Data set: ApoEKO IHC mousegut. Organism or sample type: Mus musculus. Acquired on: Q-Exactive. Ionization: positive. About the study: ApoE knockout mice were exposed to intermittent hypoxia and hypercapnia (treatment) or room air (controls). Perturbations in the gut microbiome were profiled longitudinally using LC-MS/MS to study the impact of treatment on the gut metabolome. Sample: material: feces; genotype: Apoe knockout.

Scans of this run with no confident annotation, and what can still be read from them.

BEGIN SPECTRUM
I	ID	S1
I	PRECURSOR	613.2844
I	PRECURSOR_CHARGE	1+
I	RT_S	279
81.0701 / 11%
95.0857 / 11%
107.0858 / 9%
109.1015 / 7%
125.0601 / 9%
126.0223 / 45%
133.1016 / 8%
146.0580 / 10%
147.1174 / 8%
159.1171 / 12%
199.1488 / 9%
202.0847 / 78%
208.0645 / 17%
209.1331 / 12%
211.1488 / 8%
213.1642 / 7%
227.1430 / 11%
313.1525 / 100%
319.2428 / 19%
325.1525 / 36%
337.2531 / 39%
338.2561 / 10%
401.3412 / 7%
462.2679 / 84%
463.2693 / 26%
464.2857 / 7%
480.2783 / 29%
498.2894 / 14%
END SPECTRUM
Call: [M+NH4]+ of C26H45NO10S2; a weak lead is 3-Sulfocholyltaurine, CC(CCC(=O)NCCS(=O)(=O)O)C1CCC2C3C(O)CC4CC(OS(=O)(=O)O)CCC4(C)C3CC(O)C12C or something close to it. Class: Steroids and steroid derivatives. Confidence 0.51.
Possible structures for C26H45NO10S2 [M+NH4]+ (probability): 16% 3-Sulfocholyltaurine, CC(CCC(=O)NCCS(=O)(=O)O)C1CCC2C3C(O)CC4CC(OS(=O)(=O)O)CCC4(C)C3CC(O)C12C | 4% CC(CCC(=O)NCCS(=O)(=O)O)C1CCC2C3C(OS(=O)(=O)O)CC4CC(O)CCC4(C)C3CC(O)C12C | 80% something else
Peak assignments: m/z 81.0701 C6H9+ | m/z 95.0857 C7H11+ | m/z 107.0858 C8H11+ | m/z 109.1015 C8H13+ | m/z 125.0601 C7H9O2+ | m/z 126.0223 C2H8NO3S+ | m/z 133.1016 C10H13+ | m/z 147.1174 C11H15+ | m/z 159.1171 C12H15+ | m/z 199.1488 C15H19+ | m/z 208.0645 C7H14NO4S+ | m/z 211.1488 C16H19+ | m/z 213.1642 C16H21+ | m/z 227.1430 C16H19O+

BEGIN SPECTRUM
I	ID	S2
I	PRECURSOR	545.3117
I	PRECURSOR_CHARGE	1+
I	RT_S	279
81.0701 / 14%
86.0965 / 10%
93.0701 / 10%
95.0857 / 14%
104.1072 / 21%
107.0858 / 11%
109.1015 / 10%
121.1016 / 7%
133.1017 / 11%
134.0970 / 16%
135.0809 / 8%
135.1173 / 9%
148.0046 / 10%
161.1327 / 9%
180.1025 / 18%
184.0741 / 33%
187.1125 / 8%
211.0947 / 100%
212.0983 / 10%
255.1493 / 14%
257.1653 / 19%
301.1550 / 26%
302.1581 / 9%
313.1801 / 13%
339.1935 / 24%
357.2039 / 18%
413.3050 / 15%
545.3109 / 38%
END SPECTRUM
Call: Small ions: 161.1327 C12H17+, 135.1173 C10H15+, 135.0809 C9H11O+, 134.0970 C9H12N+, 133.1017 C10H13+, 121.1016 C9H13+, 109.1015 C8H13+, 107.0858 C8H11+, 104.1072 C5H14NO+, 95.0857 C7H11+, 93.0701 C7H9+, 86.0965 C5H12N+, 81.0701 C6H9+. Possible markers: 104.1072 (choline).

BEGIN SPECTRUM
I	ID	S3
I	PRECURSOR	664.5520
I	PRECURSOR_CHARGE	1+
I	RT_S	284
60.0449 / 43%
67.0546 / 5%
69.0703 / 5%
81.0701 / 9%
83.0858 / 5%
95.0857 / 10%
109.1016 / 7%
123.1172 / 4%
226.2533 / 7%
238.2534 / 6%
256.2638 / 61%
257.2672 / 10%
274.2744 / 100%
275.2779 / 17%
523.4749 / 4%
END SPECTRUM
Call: Tentative composition C40H74NO6+. Confidence 0.50.
Peak assignments: m/z 60.0449 C2H6NO+ | m/z 67.0546 C5H7+ | m/z 69.0703 C5H9+ | m/z 81.0701 C6H9+ | m/z 83.0858 C6H11+ | m/z 95.0857 C7H11+ | m/z 109.1016 C8H13+ | m/z 123.1172 C9H15+ | m/z 226.2533 C15H32N+ | m/z 238.2534 C16H32N+ | m/z 256.2638 C16H34NO+ | m/z 274.2744 C16H36NO2+ | m/z 523.4749 C33H63O4+

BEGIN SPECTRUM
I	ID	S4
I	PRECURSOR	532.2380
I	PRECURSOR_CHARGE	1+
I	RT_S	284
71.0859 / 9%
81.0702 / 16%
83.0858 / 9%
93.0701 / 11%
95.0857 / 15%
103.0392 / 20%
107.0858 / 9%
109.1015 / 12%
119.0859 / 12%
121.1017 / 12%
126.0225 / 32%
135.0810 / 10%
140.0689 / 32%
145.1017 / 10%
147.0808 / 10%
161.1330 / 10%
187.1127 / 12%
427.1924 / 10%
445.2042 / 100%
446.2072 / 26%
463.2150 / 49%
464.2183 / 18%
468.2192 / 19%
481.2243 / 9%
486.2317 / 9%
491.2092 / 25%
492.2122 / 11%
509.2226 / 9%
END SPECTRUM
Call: Small ions: 161.1330 C12H17+, 145.1017 C11H13+, 135.0810 C9H11O+, 121.1017 C9H13+, 119.0859 C9H11+, 109.1015 C8H13+, 107.0858 C8H11+, 103.0392 C4H7O3+, 95.0857 C7H11+, 93.0701 C7H9+, 83.0858 C6H11+, 81.0702 C6H9+, 71.0859 C5H11+.

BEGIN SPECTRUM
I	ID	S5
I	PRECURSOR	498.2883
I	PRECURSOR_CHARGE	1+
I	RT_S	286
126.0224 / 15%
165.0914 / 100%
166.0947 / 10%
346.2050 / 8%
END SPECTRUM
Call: C26H44NO6S+; most likely C26H43NO6S as [M+H]+. No structure assigned. Class: Prenol lipids. Confidence 0.84.
Possible structures for C26H43NO6S [M+H]+ (probability): 16% Cc1c(C)c2c(c(C)c1O)CCC(C)(CCCC(C)CCCC(C)C(=O)NCCS(=O)(=O)O)O2 (in silico) | 84% something else
Peak assignments: m/z 126.0224 C2H8NO3S+ | m/z 165.0914 C10H13O2+ | m/z 346.2050 C17H32NO4S+

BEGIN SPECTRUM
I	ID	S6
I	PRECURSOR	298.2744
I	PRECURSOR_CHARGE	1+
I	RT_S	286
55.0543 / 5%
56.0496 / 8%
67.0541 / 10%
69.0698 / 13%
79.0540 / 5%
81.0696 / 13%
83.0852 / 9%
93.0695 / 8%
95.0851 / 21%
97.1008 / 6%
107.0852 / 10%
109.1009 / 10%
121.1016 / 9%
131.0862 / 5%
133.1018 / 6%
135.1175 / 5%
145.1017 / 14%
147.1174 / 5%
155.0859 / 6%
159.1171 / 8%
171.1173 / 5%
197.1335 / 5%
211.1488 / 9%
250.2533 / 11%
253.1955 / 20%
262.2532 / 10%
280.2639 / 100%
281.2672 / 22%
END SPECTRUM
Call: C18H36NO2+; most likely C18H35NO2 as [M+H]+. No structure assigned. Confidence 0.86.
Peak assignments: m/z 55.0543 C4H7+ | m/z 56.0496 C3H6N+ | m/z 67.0541 C5H7+ | m/z 69.0698 C5H9+ | m/z 79.0540 C6H7+ | m/z 81.0696 C6H9+ | m/z 83.0852 C6H11+ | m/z 93.0695 C7H9+ | m/z 95.0851 C7H11+ | m/z 97.1008 C7H13+ | m/z 107.0852 C8H11+ | m/z 109.1009 C8H13+ | m/z 121.1016 C9H13+ | m/z 131.0862 C10H11+ | m/z 133.1018 C10H13+ | m/z 135.1175 C10H15+ | m/z 145.1017 C11H13+ | m/z 147.1174 C11H15+ | m/z 159.1171 C12H15+ | m/z 250.2533 C17H32N+ | m/z 262.2532 C18H32N+ | m/z 280.2639 C18H34NO+

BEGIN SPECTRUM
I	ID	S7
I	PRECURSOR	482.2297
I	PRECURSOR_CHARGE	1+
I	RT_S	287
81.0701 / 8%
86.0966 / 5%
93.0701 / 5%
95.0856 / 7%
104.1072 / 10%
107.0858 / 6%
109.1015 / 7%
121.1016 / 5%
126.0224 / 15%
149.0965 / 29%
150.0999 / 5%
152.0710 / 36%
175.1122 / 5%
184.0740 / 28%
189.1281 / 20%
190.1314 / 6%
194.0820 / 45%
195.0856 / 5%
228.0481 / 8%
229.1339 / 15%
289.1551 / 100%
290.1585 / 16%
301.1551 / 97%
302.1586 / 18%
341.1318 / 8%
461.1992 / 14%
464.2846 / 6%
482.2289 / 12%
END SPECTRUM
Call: C26H32N3O6+; most likely C26H31N3O6 as [M+H]+. No structure assigned. Confidence 0.83.
Peak assignments: m/z 81.0701 C6H9+ | m/z 86.0966 C5H12N+ | m/z 93.0701 C7H9+ | m/z 95.0856 C7H11+ | m/z 104.1072 C5H14NO+ | m/z 107.0858 C8H11+ | m/z 109.1015 C8H13+ | m/z 121.1016 C9H13+ | m/z 149.0965 C10H13O+ | m/z 152.0710 C8H10NO2+ | m/z 175.1122 C12H15O+ | m/z 184.0740 C9H12O4+• | m/z 189.1281 C13H17O+ | m/z 194.0820 C10H12NO3+ | m/z 229.1339 C14H17N2O+ | m/z 289.1551 C16H21N2O3+ | m/z 301.1551 C17H21N2O3+ | m/z 482.2289 C26H32N3O6+ precursor

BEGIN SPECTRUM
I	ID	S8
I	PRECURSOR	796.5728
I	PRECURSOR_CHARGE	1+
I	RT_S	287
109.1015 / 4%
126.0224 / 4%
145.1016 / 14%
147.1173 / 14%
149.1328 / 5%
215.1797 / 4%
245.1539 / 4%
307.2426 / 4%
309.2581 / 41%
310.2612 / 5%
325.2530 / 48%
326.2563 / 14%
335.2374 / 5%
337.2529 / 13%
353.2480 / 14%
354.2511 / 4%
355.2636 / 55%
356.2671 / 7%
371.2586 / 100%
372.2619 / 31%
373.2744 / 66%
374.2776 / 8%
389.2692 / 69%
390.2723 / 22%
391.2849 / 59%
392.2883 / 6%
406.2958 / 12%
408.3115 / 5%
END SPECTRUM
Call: Tentative composition C48H78NO8+. Confidence 0.61.
Possible structures for C48H74O8 [M+NH4]+ (probability): 13% CC(CCC(=O)O)C1CCC2C3CCC4CC(OC(=O)CCC(C)C5CCC6C7C(O)CC8CC(O)CCC8(C)C7CC(=O)C56C)CCC4(C)C3CC(=O)C12C (in silico) | 87% something else
Peak assignments: m/z 109.1015 C8H13+ | m/z 145.1016 C11H13+ | m/z 147.1173 C11H15+ | m/z 149.1328 C11H17+ | m/z 215.1797 C16H23+ | m/z 245.1539 C16H21O2+ | m/z 307.2426 C23H31+ | m/z 309.2581 C23H33+ | m/z 325.2530 C23H33O+ | m/z 335.2374 C24H31O+ | m/z 337.2529 C24H33O+ | m/z 353.2480 C24H33O2+ | m/z 355.2636 C24H35O2+ | m/z 371.2586 C24H35O3+ | m/z 373.2744 C24H37O3+ | m/z 389.2692 C24H37O4+ | m/z 391.2849 C24H39O4+ | m/z 406.2958 C24H40NO4+ | m/z 408.3115 C24H42NO4+

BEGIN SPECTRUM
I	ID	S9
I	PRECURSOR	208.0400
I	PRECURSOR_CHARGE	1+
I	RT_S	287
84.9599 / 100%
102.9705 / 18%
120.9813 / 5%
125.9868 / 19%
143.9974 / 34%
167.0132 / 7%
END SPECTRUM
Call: Likely calcium adduct ion: CaC7H10N3O2+. Confidence 0.80.

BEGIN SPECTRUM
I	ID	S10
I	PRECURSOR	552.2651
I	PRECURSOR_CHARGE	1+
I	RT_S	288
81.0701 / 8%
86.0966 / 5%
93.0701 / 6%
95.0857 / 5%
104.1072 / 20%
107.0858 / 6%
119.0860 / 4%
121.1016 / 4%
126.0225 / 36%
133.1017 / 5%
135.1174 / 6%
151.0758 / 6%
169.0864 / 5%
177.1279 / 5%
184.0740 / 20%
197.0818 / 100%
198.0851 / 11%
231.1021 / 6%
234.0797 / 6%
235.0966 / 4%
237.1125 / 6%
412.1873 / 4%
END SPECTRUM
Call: Tentative composition C24H42NO13+. The call may need more than this one scan. Confidence 0.77.
Peak assignments: m/z 81.0701 C6H9+ | m/z 93.0701 C7H9+ | m/z 95.0857 C7H11+ | m/z 107.0858 C8H11+ | m/z 119.0860 C9H11+ | m/z 121.1016 C9H13+ | m/z 133.1017 C10H13+ | m/z 135.1174 C10H15+ | m/z 151.0758 C9H11O2+ | m/z 169.0864 C9H13O3+ | m/z 177.1279 C12H17O+ | m/z 184.0740 C9H12O4+• | m/z 197.0818 C10H13O4+ | m/z 231.1021 C14H15O3+ | m/z 235.0966 C13H15O4+ | m/z 237.1125 C13H17O4+

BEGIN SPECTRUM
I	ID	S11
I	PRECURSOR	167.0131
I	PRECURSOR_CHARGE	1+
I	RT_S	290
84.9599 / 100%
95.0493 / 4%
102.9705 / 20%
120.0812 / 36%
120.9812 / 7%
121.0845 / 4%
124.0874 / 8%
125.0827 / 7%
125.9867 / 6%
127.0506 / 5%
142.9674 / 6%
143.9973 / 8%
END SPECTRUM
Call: Likely calcium adduct ion: CaC5H7N2O2+. A better scan would help confirm this. Confidence 0.84.

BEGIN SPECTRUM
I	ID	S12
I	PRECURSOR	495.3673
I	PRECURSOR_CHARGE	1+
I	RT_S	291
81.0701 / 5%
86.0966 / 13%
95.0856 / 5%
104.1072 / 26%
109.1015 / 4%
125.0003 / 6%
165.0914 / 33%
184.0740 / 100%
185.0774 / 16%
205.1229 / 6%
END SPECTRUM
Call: Small ions: 104.1072 C5H14NO+, 86.0966 C5H12N+, 81.0701 C6H9+. Possible markers: 104.1072 (choline).

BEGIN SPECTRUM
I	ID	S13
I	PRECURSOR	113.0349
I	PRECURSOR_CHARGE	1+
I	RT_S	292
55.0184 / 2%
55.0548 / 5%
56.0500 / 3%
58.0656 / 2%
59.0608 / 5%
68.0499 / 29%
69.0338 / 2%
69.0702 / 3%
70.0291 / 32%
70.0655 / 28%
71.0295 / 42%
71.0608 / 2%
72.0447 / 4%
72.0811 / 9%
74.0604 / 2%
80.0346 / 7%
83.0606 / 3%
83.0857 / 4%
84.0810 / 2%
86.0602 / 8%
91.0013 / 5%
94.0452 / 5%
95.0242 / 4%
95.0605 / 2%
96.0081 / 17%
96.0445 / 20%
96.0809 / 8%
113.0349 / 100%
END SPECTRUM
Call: Composition C4H5N2O2+; not identified further.

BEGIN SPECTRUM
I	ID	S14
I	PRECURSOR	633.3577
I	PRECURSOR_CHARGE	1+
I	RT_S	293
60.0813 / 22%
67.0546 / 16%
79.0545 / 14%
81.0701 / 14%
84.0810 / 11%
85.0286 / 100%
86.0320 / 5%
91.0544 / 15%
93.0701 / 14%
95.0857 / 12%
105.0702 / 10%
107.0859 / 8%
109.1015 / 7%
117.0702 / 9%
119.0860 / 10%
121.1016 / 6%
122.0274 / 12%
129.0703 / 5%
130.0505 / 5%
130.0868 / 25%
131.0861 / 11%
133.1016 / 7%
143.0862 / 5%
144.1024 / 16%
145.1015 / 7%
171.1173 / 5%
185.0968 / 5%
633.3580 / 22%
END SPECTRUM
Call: Small ions: 145.1015 C11H13+, 144.1024 C7H14NO2+, 133.1016 C10H13+, 131.0861 C10H11+, 130.0868 C6H12NO2+, 129.0703 C10H9+, 121.1016 C9H13+, 119.0860 C9H11+, 117.0702 C9H9+, 109.1015 C8H13+, 107.0859 C8H11+, 105.0702 C8H9+, 95.0857 C7H11+, 93.0701 C7H9+, 91.0544 C7H7+, 85.0286 C4H5O2+, 84.0810 C5H10N+, 81.0701 C6H9+, 79.0545 C6H7+, 67.0546 C5H7+, 60.0813 C3H10N+. Possible markers: 85.0286 (the acylcarnitine marker). Candidate ion formulas, none certain: C34H53N2O7S+ (score 0.36, explains 100%).

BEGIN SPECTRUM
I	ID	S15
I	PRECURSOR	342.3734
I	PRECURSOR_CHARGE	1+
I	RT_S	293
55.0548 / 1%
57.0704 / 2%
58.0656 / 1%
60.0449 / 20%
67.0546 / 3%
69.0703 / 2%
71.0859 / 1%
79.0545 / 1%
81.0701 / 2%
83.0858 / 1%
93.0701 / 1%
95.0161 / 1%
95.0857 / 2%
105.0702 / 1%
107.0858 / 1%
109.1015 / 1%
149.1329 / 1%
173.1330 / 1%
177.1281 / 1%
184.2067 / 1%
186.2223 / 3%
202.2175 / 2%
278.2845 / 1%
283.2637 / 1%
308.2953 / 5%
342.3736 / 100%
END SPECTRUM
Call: C22H48NO+; most likely C22H48NO as [M]+. No structure assigned. Confidence 0.79.
Possible structures for C22H48NO [M]+ (probability): 19% CCCCCCCCCC[N+](C)(C)CCCCCCCCCCO (in silico) | 81% something else
Peak assignments: m/z 55.0548 C4H7+ | m/z 57.0704 C4H9+ | m/z 58.0656 C3H8N+ | m/z 60.0449 C2H6NO+ | m/z 67.0546 C5H7+ | m/z 69.0703 C5H9+ | m/z 71.0859 C5H11+ | m/z 81.0701 C6H9+ | m/z 83.0858 C6H11+ | m/z 95.0857 C7H11+ | m/z 109.1015 C8H13+ | m/z 184.2067 C12H26N+ | m/z 186.2223 C12H28N+ | m/z 202.2175 C12H28NO+ | m/z 342.3736 C22H48NO+ precursor

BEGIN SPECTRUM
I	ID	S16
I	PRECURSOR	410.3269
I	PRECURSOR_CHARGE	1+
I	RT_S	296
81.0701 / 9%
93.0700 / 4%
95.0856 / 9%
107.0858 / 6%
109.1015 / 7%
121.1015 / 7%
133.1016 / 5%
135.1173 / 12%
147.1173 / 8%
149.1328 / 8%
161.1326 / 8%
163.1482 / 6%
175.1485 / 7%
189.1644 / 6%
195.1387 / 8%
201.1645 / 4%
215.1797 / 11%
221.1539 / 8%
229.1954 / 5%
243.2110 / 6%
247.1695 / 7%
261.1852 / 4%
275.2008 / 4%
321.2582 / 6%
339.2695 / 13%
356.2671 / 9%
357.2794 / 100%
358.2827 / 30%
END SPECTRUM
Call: Likely Deoxycholic acid, CC(CCC(=O)O)C1CCC2C3CCC4CC(O)CCC4(C)C3CC(O)C12C or a close isomer (C24H40O4, [M+NH4]+). Class: Steroids and steroid derivatives. Confidence 0.85.
Possible structures for C24H40O4 [M+NH4]+ (probability): 21% Deoxycholic acid, CC(CCC(=O)O)C1CCC2C3CCC4CC(O)CCC4(C)C3CC(O)C12C | 8% Hyodeoxycholic acid, CC(CCC(=O)O)C1CCC2C3CC(O)C4CC(O)CCC4(C)C3CCC12C | 8% ChenoDeoxyCholic acid, CC(CCC(=O)O)C1CCC2C3C(O)CC4CC(O)CCC4(C)C3CCC12C | 4% CC(CCC(=O)O)C1CCC2C3CCC4CC(O)CCC4(C)C3C(O)CC12C | 4% 11beta,12beta-Dihydroxy-5beta-cholan-24-oic Acid, CC(CCC(=O)O)C1CCC2C3CCC4CCCCC4(C)C3C(O)C(O)C12C | 55% something else
Peak assignments: m/z 81.0701 C6H9+ | m/z 93.0700 C7H9+ | m/z 95.0856 C7H11+ | m/z 107.0858 C8H11+ | m/z 109.1015 C8H13+ | m/z 121.1015 C9H13+ | m/z 133.1016 C10H13+ | m/z 135.1173 C10H15+ | m/z 147.1173 C11H15+ | m/z 149.1328 C11H17+ | m/z 161.1326 C12H17+ | m/z 163.1482 C12H19+ | m/z 175.1485 C13H19+ | m/z 189.1644 C14H21+ | m/z 195.1387 C12H19O2+ | m/z 201.1645 C15H21+ | m/z 215.1797 C16H23+ | m/z 221.1539 C14H21O2+ | m/z 321.2582 C24H33+ | m/z 339.2695 C24H35O+ | m/z 357.2794 C24H37O2+

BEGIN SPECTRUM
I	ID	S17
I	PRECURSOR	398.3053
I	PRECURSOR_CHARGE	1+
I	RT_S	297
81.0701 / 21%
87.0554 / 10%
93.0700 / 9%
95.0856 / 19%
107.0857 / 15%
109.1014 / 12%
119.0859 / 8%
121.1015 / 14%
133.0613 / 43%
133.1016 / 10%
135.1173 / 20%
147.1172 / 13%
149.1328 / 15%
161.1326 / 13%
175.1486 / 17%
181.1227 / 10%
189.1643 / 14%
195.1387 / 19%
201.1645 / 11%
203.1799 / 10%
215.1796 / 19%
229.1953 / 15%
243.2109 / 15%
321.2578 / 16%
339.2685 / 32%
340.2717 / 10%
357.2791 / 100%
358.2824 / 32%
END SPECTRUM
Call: Tentative composition C26H40NO2+. Confidence 0.65.
Possible structures for C26H43NO4 [M+H-2H2O]+ (probability): 10% CC(=O)NC1CC2CC(O)CCC2(C)C2CCC3(C)C(C(C)CCC(=O)O)CCC3C12 | 7% CC(=O)NC1CCC2(C)C(C1)CC(O)C1C2CCC2(C)C(C(C)CCC(=O)O)CCC12 (in silico) | 83% something else
Peak assignments: m/z 81.0701 C6H9+ | m/z 93.0700 C7H9+ | m/z 95.0856 C7H11+ | m/z 107.0857 C8H11+ | m/z 109.1014 C8H13+ | m/z 119.0859 C9H11+ | m/z 121.1015 C9H13+ | m/z 133.1016 C10H13+ | m/z 135.1173 C10H15+ | m/z 147.1172 C11H15+ | m/z 149.1328 C11H17+ | m/z 161.1326 C12H17+ | m/z 175.1486 C13H19+ | m/z 181.1227 C11H17O2+ | m/z 189.1643 C14H21+ | m/z 195.1387 C12H19O2+ | m/z 201.1645 C15H21+ | m/z 203.1799 C15H23+ | m/z 215.1796 C16H23+ | m/z 229.1953 C17H25+ | m/z 243.2109 C18H27+ | m/z 321.2578 C24H33+ | m/z 339.2685 C24H35O+ | m/z 357.2791 C24H37O2+

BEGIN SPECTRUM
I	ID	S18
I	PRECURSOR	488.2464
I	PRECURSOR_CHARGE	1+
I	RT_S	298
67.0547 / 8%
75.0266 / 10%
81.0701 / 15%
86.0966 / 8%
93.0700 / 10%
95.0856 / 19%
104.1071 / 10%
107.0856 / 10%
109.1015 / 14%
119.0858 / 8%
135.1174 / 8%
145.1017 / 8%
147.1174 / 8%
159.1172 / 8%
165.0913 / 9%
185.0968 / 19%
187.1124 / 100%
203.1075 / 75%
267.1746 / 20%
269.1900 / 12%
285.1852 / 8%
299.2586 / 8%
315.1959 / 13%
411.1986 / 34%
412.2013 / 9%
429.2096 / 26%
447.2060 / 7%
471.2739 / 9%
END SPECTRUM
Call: Candidate ion formulas, none certain: C27H38NO5S+ (score 0.71, explains 93%). If C27H38NO5S+: fragment formulas: 429.2096 C25H33O4S+, 411.1986 C25H31O3S+, 315.1959 C20H27O3+, 285.1852 C19H25O2+, 269.1900 C19H25O+, 267.1746 C19H23O+, 203.1075 C13H15O2+, 187.1124 C13H15O+, 185.0968 C13H13O+, 165.0913 C10H13O2+, 159.1172 C12H15+, 147.1174 C11H15+, 145.1017 C11H13+, 135.1174 C10H15+, 119.0858 C9H11+, 109.1015 C8H13+, 107.0856 C8H11+, 104.1071 C5H14NO+, 95.0856 C7H11+, 93.0700 C7H9+, 86.0966 C5H12N+, 81.0701 C6H9+, 75.0266 C3H7S+, 67.0547 C5H7+.

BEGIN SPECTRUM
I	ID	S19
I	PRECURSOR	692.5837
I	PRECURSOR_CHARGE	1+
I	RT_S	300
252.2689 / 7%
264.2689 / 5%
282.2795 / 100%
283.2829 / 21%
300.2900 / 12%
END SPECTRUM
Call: Candidate ion formulas, none certain: C42H78NO6+ (score 0.73, explains 80%). The first would be C42H74O6 as [M+NH4]+. If C42H78NO6+: peaks explained: 300.2900 C18H38NO2+, 282.2795 C18H36NO+, 264.2689 C18H34N+, 252.2689 C17H34N+.
